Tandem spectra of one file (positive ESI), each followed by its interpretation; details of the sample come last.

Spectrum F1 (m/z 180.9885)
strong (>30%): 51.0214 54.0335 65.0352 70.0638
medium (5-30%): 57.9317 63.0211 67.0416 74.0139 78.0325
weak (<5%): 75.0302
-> Formula: undetermined. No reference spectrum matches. Observed at 24 s.

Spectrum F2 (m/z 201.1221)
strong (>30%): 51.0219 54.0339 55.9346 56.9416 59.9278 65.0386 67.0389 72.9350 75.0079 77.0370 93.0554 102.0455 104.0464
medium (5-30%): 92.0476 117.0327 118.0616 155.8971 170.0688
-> Small ions: 75.0079 C2H3O3+, 65.0386 C5H5+, 54.0339 C3H4N+. Ranked ion formulas (unconfirmed): C9H17N2O3+ 0.27. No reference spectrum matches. Observed at 43 s.

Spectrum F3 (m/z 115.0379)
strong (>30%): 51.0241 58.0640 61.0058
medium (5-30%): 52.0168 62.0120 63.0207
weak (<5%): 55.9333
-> Mass differences fit 3 H2O to 61.0058. Small ions: 52.0168 C3H2N+. Formula: undetermined. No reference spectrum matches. Observed at 50 s.

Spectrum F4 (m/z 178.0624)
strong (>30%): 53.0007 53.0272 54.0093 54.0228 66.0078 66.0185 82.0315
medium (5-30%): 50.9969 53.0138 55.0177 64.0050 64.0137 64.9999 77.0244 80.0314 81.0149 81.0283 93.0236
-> Ion formula probably C8H8N3O2+. A better scan would help confirm this. Much of the strong signal is not assigned to this ion. Observed at 50 s.

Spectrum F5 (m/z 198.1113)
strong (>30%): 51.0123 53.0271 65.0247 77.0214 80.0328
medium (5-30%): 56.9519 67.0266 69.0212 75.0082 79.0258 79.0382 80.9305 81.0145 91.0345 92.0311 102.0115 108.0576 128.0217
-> Ion formula probably C10H16NO3+. Much of the strong signal is not assigned to this ion. Observed at 57 s.

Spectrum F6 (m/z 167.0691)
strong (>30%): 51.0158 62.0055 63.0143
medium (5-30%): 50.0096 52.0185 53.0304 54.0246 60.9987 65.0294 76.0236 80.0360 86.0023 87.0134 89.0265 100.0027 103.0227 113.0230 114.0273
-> Ion formula probably C9H11O3+. A better scan would help confirm this. Much of the strong signal is not assigned to this ion. Observed at 71 s.

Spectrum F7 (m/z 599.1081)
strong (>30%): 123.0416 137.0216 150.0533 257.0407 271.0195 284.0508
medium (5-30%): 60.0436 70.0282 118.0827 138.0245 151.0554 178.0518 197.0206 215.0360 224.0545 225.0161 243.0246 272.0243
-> Small ions: 70.0282 C3H4NO+, 60.0436 C2H6NO+. Formula: undetermined. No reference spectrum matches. Observed at 86 s.

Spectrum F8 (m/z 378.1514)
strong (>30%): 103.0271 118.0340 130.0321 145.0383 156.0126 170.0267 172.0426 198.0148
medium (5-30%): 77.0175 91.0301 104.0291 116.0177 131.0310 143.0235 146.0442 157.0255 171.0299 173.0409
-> Formula: undetermined. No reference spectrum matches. Observed at 92 s.

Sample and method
Organism: Antarctic bacteria
Acquired on: Agilent QTOF
This injection: treatment: lipopolysaccharide (LPS); medium: YES
Dataset: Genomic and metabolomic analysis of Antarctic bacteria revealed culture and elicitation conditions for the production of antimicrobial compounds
